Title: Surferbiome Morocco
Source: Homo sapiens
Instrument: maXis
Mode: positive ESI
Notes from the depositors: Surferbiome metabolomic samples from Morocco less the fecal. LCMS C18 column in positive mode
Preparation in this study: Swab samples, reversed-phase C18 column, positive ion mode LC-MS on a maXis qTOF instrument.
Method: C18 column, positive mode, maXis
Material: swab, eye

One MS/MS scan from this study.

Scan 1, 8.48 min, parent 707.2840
365.138:100 366.142:38 337.105:17 175.133:13[C9H19O3+] 365.193:10 564.364:10 467.315:9 539.853:9 366.182:9 218.154:9 287.193:9 369.749:9 101.099:8 186.123:8
What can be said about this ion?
Ion formula probably C40H44NaO10+. Another ion of the same compound would help confirm this.
